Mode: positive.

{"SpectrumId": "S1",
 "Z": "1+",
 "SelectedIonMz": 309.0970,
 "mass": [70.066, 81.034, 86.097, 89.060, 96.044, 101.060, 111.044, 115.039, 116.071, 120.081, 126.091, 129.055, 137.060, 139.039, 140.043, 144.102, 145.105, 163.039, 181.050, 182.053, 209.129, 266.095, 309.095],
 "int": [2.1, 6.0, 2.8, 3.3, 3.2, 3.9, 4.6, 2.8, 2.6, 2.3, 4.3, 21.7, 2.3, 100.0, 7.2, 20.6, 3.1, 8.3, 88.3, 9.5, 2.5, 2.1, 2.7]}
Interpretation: Best ion formula, uncertain: C15H17O7+. It comes off at 2.4 min.
Peak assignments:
81.034: C5H5O+
111.044: C6H7O2+ (C9H10O5 lost)
129.055: C6H9O3+ (C9H8O4 lost)
139.039: C7H7O3+ (C8H10O4 lost)
163.039: C9H7O3+ (C6H10O4 lost)
181.050: C9H9O4+ (C6H8O3 lost)
309.095: C15H17O7+ (precursor)

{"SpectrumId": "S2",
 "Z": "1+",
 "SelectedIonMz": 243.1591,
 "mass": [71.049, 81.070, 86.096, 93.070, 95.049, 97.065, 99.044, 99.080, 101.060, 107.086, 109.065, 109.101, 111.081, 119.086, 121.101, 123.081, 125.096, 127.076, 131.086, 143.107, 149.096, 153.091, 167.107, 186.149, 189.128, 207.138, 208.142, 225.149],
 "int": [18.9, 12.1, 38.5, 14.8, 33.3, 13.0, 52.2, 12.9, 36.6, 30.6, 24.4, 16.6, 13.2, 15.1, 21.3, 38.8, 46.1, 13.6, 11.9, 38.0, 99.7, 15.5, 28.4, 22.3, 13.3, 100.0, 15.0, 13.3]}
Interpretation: Mass differences fit H2O to 225.149, 2 H2O to 207.138, 3 H2O to 189.128. Fragments with one fitting formula: 143.107 C8H15O2+, 127.076 C7H11O2+, 125.096 C8H13O+, 123.081 C8H11O+, 121.101 C9H13+, 111.081 C7H11O+, 109.101 C8H13+, 109.065 C7H9O+, 107.086 C8H11+, 101.060 C5H9O2+, 99.080 C6H11O+, 99.044 C5H7O2+, 97.065 C6H9O+, 93.070 C7H9+, 86.096 C5H12N+, 81.070 C6H9+, 71.049 C4H7O+. Possible markers: 86.096 (leucine or isoleucine immonium). It comes off at 2.5 min.

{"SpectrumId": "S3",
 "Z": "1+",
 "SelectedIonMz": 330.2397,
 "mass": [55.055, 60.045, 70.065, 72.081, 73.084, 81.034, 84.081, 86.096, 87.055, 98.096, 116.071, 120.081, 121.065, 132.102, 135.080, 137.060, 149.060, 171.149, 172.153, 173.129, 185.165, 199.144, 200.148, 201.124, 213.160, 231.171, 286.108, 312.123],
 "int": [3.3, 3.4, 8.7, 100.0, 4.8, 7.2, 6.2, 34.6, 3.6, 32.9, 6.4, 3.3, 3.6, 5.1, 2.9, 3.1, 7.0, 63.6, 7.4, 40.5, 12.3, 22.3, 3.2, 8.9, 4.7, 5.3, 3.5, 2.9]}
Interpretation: C16H32N3O4+; most likely C16H31N3O4 as [M+H]+. No structure assigned. It comes off at 2.5 min.
Possible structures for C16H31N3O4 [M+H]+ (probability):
Val-Val-Leu, CC(C)CC(NC(=O)C(NC(=O)C(N)C(C)C)C(C)C)C(=O)O: 29%
Val-Val-Ile, CCC(C)C(NC(=O)C(NC(=O)C(N)C(C)C)C(C)C)C(=O)O: 18%
other: 53%
Peak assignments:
70.065: C4H8N+
72.081: C4H10N+
81.034: C5H5O+
84.081: C5H10N+
86.096: C5H12N+
98.096: C6H12N+
116.071: C5H10NO2+
132.102: C6H14NO2+ (C10H18N2O2 lost)
149.060: C9H9O2+ (C7H23N3O2 lost)
171.149: C9H19N2O+ (C7H13NO3 lost)
173.129: C8H17N2O2+ (C8H15NO2 lost)
185.165: C10H21N2O+ (C6H11NO3 lost)
199.144: C10H19N2O2+ (C6H13NO2 lost)
201.124: C9H17N2O3+ (C7H15NO lost)
213.160: C11H21N2O2+ (C5H11NO2 lost)
231.171: C11H23N2O3+ (C5H9NO lost)

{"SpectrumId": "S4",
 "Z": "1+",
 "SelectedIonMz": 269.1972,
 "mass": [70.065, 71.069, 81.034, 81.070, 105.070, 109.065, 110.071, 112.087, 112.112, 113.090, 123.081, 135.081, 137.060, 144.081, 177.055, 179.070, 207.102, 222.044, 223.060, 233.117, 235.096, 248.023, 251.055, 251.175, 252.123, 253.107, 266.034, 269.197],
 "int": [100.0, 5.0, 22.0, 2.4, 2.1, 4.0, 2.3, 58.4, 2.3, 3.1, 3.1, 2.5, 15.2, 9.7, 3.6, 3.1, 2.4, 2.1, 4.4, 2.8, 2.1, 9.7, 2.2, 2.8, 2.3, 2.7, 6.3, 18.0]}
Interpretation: Best ion formula, uncertain: C13H25N4O2+. It comes off at 2.5 min.
Peak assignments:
70.065: C4H8N+ (C9H17N3O2 lost)
81.034: C5H5O+ (C8H20N4O lost)
112.087: C5H10N3+ (C8H15NO2 lost)
137.060: C8H9O2+ (C5H16N4 lost)
144.081: C10H10N+ (C3H15N3O2 lost)
269.197: C13H25N4O2+ (precursor)

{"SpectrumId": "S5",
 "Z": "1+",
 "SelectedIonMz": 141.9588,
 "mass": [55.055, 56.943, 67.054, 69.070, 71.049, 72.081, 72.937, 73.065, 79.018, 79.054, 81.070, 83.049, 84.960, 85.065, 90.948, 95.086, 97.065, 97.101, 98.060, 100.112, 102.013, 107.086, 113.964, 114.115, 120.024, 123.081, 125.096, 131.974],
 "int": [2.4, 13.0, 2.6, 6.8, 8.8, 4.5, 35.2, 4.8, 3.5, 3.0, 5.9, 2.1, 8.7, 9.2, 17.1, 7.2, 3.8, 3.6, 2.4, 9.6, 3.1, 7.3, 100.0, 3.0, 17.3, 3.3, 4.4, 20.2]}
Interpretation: Likely inorganic or metal-containing ion. It comes off at 2.5 min.

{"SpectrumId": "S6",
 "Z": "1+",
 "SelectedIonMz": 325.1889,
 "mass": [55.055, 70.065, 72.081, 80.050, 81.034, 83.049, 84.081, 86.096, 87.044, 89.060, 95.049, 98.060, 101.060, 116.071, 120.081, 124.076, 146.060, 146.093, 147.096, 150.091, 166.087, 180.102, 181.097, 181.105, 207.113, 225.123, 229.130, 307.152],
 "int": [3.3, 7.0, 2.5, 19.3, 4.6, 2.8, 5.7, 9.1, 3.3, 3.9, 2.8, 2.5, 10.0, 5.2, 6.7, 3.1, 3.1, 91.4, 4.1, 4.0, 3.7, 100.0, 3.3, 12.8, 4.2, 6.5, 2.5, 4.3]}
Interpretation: Fragments with one fitting formula: 146.093 C5H12N3O2+, 120.081 C8H10N+, 116.071 C5H10NO2+, 101.060 C5H9O2+, 86.096 C5H12N+, 84.081 C5H10N+, 80.050 C5H6N+, 70.065 C4H8N+. It comes off at 2.5 min.

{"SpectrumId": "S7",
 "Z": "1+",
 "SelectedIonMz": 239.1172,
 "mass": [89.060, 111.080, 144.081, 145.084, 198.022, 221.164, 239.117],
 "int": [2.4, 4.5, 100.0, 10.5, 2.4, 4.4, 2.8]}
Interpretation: Best ion formula, uncertain: C15H15N2O+. It comes off at 2.5 min.
Possible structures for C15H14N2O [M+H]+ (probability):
O=c1ccccn1CCc1c[nH]c2ccccc12 (in silico): 11%
1-[2-(1H-indol-3-yl)ethyl]pyrrole-2-carbaldehyde, O=Cc1cccn1CCc1c[nH]c2ccccc12: 5%
other: 84%
Peak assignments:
111.080: C7H11O+ (C8H4N2 lost)
144.081: C10H10N+ (C5H5NO lost)
239.117: C15H15N2O+ (precursor)

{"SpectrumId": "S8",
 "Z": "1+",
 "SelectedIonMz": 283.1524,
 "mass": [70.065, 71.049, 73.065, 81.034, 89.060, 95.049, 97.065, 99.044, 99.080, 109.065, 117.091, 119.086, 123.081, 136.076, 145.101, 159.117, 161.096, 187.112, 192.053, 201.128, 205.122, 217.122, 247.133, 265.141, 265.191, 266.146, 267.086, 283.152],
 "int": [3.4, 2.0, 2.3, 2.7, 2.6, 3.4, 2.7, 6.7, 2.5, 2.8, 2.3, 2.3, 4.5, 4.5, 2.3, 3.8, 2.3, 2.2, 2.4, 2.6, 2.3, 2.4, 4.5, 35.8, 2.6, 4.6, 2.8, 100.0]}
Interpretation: Mass differences fit H2O to 265.141. Fragments with one fitting formula: 159.117 C12H15+, 145.101 C11H13+, 136.076 C8H10NO+, 123.081 C8H11O+, 119.086 C9H11+, 109.065 C7H9O+, 99.080 C6H11O+, 99.044 C5H7O2+, 95.049 C6H7O+, 89.060 C4H9O2+, 81.034 C5H5O+, 73.065 C4H9O+, 71.049 C4H7O+, 70.065 C4H8N+. It comes off at 2.5 min.

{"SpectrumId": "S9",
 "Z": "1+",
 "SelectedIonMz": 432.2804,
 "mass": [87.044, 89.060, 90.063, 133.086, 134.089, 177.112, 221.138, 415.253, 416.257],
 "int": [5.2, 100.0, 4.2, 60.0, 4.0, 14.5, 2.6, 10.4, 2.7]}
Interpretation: [M+NH4]+ of C18H38O10, probably Nonaethylene glycol, OCCOCCOCCOCCOCCOCCOCCOCCOCCO. Class: Organooxygen compounds. It comes off at 2.5 min.
Possible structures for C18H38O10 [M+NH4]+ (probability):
Nonaethylene glycol, OCCOCCOCCOCCOCCOCCOCCOCCOCCO: 88%
other: 12%
Peak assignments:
87.044: C4H7O2+
89.060: C4H9O2+ (piece *CCOCCO)
133.086: C6H13O3+ (piece *CCOCCOCCO)
177.112: C8H17O4+ (piece *CCOCCOCCOCCO)
415.253: C18H39O10+ (NH3 lost)

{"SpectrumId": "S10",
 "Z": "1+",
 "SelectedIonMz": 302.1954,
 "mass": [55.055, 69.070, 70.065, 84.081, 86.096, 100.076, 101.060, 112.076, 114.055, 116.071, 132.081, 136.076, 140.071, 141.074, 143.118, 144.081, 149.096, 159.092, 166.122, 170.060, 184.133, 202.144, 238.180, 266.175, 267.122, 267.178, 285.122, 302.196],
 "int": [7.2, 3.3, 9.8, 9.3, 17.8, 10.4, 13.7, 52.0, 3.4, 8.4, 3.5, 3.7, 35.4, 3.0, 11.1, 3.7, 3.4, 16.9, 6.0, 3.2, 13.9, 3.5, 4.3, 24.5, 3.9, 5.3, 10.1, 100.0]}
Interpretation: C15H28NO5+; most likely C15H27NO5 as [M+H]+. No structure assigned. It comes off at 2.5 min.
Peak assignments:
55.055: C4H7+
69.070: C5H9+
70.065: C4H8N+
84.081: C5H10N+
86.096: C5H12N+
100.076: C5H10NO+
101.060: C5H9O2+
112.076: C6H10NO+ (C9H18O4 lost)
114.055: C5H8NO2+ (C10H20O3 lost)
116.071: C5H10NO2+ (C10H18O3 lost)
132.081: C9H10N+ (C6H18O5 lost)
136.076: C8H10NO+ (C7H18O4 lost)
140.071: C7H10NO2+ (C8H18O3 lost)
144.081: C10H10N+ (C5H18O5 lost)
149.096: C10H13O+ (C5H15NO4 lost)
166.122: C10H16NO+ (C5H12O4 lost)
184.133: C10H18NO2+ (C5H10O3 lost)
202.144: C10H20NO3+ (C5H8O2 lost)
238.180: C14H24NO2+ (CH2O2 + H2O lost)
266.175: C15H24NO3+ (2 H2O lost)
302.196: C15H28NO5+ (precursor)

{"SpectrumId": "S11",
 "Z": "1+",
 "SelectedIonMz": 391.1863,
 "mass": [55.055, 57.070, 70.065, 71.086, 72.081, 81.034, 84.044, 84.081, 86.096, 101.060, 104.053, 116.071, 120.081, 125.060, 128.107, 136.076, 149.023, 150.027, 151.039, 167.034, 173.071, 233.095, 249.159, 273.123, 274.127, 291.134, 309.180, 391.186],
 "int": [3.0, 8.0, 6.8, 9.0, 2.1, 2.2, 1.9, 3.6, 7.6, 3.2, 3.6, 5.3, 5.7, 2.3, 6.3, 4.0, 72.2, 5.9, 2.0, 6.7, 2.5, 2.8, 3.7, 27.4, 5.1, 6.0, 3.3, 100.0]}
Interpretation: Candidate ion formulas, none certain: C20H27N2O6+ (92% of fragment height). Under C20H27N2O6+: main product ions: 309.180 C16H25N2O4+, 291.134 C15H19N2O4+, 273.123 C15H17N2O3+, 249.159 C14H21N2O2+, 167.034 C8H7O4+, 149.023 C8H5O3+, 136.076 C8H10NO+, 128.107 C7H14NO+, 120.081 C8H10N+, 116.071 C5H10NO2+, 101.060 C5H9O2+, 86.096 C5H12N+, 84.081 C5H10N+, 71.086 C5H11+, 70.065 C4H8N+, 57.070 C4H9+, 55.055 C4H7+. It comes off at 2.5 min.

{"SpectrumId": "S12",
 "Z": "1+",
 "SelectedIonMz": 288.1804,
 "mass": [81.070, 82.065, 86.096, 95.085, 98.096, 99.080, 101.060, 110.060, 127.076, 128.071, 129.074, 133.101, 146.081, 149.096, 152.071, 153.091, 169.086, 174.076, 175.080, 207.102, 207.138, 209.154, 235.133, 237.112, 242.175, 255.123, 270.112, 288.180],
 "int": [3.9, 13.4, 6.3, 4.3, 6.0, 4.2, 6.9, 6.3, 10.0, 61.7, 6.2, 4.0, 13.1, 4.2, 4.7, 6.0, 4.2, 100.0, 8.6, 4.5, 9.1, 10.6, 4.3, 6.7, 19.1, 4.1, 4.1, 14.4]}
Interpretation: C14H26NO5+; most likely C14H25NO5 as [M+H]+. No structure assigned. Class: Carboxylic acids and derivatives. It comes off at 2.5 min.
Peak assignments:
82.065: C5H8N+
86.096: C5H12N+
95.085: C7H11+ (C7H15NO5 lost)
98.096: C6H12N+ (C8H14O5 lost)
99.080: C6H11O+ (C8H15NO4 lost)
101.060: C5H9O2+ (C9H17NO3 lost)
110.060: C6H8NO+ (C8H18O4 lost)
127.076: C7H11O2+ (C7H15NO3 lost)
128.071: C6H10NO2+ (C8H16O3 lost)
133.101: C10H13+ (C4H13NO5 lost)
146.081: C6H12NO3+ (C8H14O2 lost)
149.096: C10H13O+ (C4H13NO4 lost)
152.071: C8H10NO2+ (C6H16O3 lost)
153.091: C9H13O2+ (C5H13NO3 lost)
169.086: C9H13O3+ (C5H13NO2 lost)
174.076: C7H12NO4+ (C7H14O lost)
207.102: C12H15O3+ (C2H11NO2 lost)
207.138: C13H19O2+ (CH7NO3 lost)
209.154: C13H21O2+ (CH5NO3 lost)
235.133: C14H19O3+ (2 H2O + NH3 lost)
242.175: C13H24NO3+ (CH2O2 lost)
288.180: C14H26NO5+ (precursor)

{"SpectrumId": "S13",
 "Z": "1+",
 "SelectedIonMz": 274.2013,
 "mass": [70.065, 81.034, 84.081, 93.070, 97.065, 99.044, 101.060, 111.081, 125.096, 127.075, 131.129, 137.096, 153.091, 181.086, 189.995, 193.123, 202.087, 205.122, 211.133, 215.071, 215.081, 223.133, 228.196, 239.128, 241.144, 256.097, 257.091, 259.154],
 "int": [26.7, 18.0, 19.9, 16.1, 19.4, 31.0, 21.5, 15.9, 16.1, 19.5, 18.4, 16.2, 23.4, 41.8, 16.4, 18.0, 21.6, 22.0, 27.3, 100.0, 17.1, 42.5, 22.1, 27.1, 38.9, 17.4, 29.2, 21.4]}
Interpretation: Composition C14H28NO4+; not identified further. A better scan would help confirm this. It comes off at 2.5 min.

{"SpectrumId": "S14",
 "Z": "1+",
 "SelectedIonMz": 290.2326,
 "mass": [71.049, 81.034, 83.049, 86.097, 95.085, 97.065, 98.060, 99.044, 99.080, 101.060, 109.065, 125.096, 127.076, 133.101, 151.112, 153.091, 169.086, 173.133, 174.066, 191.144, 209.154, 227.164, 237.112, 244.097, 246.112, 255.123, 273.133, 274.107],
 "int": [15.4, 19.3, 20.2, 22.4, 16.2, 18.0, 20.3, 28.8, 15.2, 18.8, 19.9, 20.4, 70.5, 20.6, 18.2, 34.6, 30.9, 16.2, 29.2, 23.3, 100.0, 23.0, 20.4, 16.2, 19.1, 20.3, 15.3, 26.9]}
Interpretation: Best ion formula, uncertain: C15H32NO4+. It comes off at 2.5 min.
Peak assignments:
71.049: C4H7O+
81.034: C5H5O+
83.049: C5H7O+
95.085: C7H11+ (C8H21NO4 lost)
97.065: C6H9O+ (C9H23NO3 lost)
99.044: C5H7O2+ (C10H25NO2 lost)
99.080: C6H11O+ (C9H21NO3 lost)
101.060: C5H9O2+ (C10H23NO2 lost)
109.065: C7H9O+ (C8H23NO3 lost)
125.096: C8H13O+ (C7H19NO3 lost)
127.076: C7H11O2+ (C8H21NO2 lost)
133.101: C10H13+ (C5H19NO4 lost)
151.112: C10H15O+ (C5H17NO3 lost)
153.091: C9H13O2+ (C6H19NO2 lost)
173.133: C13H17+ (C2H15NO4 lost)
191.144: C13H19O+ (C2H13NO3 lost)
209.154: C13H21O2+ (C2H11NO2 lost)
227.164: C13H23O3+ (C2H9NO lost)

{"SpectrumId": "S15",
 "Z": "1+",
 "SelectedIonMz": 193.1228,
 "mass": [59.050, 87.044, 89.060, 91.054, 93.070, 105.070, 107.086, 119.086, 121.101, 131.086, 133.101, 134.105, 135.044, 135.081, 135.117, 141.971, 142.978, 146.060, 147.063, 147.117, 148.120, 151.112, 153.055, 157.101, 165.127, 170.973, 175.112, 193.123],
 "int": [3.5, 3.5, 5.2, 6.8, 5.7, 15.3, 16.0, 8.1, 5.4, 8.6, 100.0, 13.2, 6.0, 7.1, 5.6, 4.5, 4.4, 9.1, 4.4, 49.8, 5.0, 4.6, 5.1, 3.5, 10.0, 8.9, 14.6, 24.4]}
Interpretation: C12H17O2+; most likely C12H16O2 as [M+H]+. No structure assigned. It comes off at 2.5 min.
Peak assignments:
91.054: C7H7+ (C5H10O2 lost)
93.070: C7H9+ (C5H8O2 lost)
105.070: C8H9+ (C4H8O2 lost)
107.086: C8H11+ (C4H6O2 lost)
119.086: C9H11+ (C3H6O2 lost)
121.101: C9H13+ (C3H4O2 lost)
131.086: C10H11+ (C2H6O2 lost)
133.101: C10H13+ (C2H4O2 lost)
135.044: C8H7O2+ (C4H10 lost)
135.081: C9H11O+ (C3H6O lost)
135.117: C10H15+ (C2H2O2 lost)
147.117: C11H15+ (CH2O2 lost)
151.112: C10H15O+ (C2H2O lost)
165.127: C11H17O+ (CO lost)
175.112: C12H15O+ (H2O lost)
193.123: C12H17O2+ (precursor)

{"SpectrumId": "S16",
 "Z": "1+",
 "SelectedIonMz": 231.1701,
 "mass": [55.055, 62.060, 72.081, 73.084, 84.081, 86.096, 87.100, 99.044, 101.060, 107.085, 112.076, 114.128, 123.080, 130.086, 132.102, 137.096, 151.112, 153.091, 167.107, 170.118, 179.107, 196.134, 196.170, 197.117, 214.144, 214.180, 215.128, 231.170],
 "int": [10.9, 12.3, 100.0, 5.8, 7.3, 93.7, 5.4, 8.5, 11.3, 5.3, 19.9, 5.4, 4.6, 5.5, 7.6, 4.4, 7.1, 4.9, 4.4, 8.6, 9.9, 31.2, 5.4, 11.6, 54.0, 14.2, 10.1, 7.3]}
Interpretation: C11H23N2O3+; most likely C11H22N2O3 as [M+H]+. No structure assigned. Class: Carboxylic acids and derivatives. It comes off at 2.5 min.
Possible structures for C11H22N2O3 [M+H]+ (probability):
Valylleucine, CC(C)CC(NC(=O)C(N)C(C)C)C(=O)O: 17%
ValylIsoleucine, CCC(C)C(NC(=O)C(N)C(C)C)C(=O)O: 11%
other: 72%
Peak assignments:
55.055: C4H7+ (C7H16N2O3 lost)
62.060: C2H8NO+ (C9H15NO2 lost)
72.081: C4H10N+ (C7H13NO3 lost)
84.081: C5H10N+ (C6H13NO3 lost)
86.096: C5H12N+ (C6H11NO3 lost)
99.044: C5H7O2+ (C6H16N2O lost)
101.060: C5H9O2+ (C6H14N2O lost)
107.085: C8H11+ (C3H12N2O3 lost)
112.076: C6H10NO+ (C5H13NO2 lost)
114.128: C7H16N+ (C4H7NO3 lost)
123.080: C8H11O+ (C3H12N2O2 lost)
130.086: C6H12NO2+ (C5H11NO lost)
132.102: C6H14NO2+ (C5H9NO lost)
137.096: C9H13O+ (C2H10N2O2 lost)
151.112: C10H15O+ (CH8N2O2 lost)
153.091: C9H13O2+ (C2H10N2O lost)
167.107: C10H15O2+ (CH8N2O lost)
170.118: C9H16NO2+ (C2H7NO lost)
196.134: C11H18NO2+ (H2O + NH3 lost)
214.144: C11H20NO3+ (NH3 lost)
231.170: C11H23N2O3+ (precursor)

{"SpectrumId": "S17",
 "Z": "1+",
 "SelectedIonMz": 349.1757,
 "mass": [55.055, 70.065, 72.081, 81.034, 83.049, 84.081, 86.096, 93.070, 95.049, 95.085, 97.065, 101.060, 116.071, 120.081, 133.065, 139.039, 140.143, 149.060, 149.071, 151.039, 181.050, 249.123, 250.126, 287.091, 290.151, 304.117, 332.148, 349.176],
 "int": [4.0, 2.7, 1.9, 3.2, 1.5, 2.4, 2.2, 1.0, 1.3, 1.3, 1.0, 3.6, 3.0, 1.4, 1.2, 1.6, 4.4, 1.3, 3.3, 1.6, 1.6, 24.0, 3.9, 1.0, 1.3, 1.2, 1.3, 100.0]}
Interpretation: Best ion formula, uncertain: C18H25N2O5+. A better scan would help confirm this. It comes off at 2.6 min.
Peak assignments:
55.055: C4H7+
70.065: C4H8N+
72.081: C4H10N+
81.034: C5H5O+
83.049: C5H7O+
84.081: C5H10N+
86.096: C5H12N+
93.070: C7H9+
95.049: C6H7O+
95.085: C7H11+
97.065: C6H9O+
101.060: C5H9O2+
116.071: C5H10NO2+
120.081: C8H10N+
133.065: C9H9O+
139.039: C7H7O3+
140.143: C9H18N+
149.060: C9H9O2+
149.071: C8H9N2O+
151.039: C8H7O3+ (C10H18N2O2 lost)
181.050: C9H9O4+ (C9H16N2O lost)
249.123: C13H17N2O3+ (C5H8O2 lost)
304.117: C16H18NO5+ (C2H7N lost)
332.148: C18H22NO5+ (NH3 lost)
349.176: C18H25N2O5+ (precursor)

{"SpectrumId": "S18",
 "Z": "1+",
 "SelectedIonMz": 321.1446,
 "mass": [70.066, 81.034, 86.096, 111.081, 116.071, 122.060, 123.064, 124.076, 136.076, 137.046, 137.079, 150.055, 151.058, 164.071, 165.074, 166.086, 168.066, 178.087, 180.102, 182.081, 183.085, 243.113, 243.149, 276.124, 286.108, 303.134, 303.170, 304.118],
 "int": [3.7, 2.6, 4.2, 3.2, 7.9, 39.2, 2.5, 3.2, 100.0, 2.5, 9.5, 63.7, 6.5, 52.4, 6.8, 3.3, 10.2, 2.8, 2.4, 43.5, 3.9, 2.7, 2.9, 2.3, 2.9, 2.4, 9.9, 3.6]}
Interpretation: Best ion formula, uncertain: C16H21N2O5+. The call may need more than this one scan. It comes off at 2.6 min.
Peak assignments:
86.096: C5H12N+
116.071: C5H10NO2+
122.060: C7H8NO+ (C9H13NO4 lost)
136.076: C8H10NO+ (C8H11NO4 lost)
150.055: C8H8NO2+ (C8H13NO3 lost)
164.071: C9H10NO2+ (C7H11NO3 lost)
168.066: C8H10NO3+ (C8H11NO2 lost)
182.081: C9H12NO3+ (C7H9NO2 lost)

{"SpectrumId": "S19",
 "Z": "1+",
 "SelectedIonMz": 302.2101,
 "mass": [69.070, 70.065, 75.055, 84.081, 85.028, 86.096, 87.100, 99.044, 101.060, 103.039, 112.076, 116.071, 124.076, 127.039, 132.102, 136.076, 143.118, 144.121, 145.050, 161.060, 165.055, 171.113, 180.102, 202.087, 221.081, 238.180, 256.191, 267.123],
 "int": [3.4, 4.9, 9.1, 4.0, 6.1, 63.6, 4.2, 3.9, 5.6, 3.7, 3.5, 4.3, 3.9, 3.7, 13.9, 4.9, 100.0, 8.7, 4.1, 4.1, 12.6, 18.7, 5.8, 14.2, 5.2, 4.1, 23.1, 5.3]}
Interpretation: Best ion formula, uncertain: C14H28N3O4+. It comes off at 2.6 min.
Peak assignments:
70.065: C4H8N+
75.055: C2H7N2O+
85.028: C4H5O2+
86.096: C5H12N+
101.060: C5H9O2+
116.071: C5H10NO2+ (C9H18N2O2 lost)
132.102: C6H14NO2+ (C8H14N2O2 lost)
136.076: C8H10NO+ (C6H18N2O3 lost)
143.118: C7H15N2O+ (C7H13NO3 lost)
145.050: C6H9O4+ (C8H19N3 lost)
161.060: C10H9O2+ (C4H19N3O2 lost)
165.055: C9H9O3+ (C5H19N3O lost)
171.113: C8H15N2O2+ (C6H13NO2 lost)

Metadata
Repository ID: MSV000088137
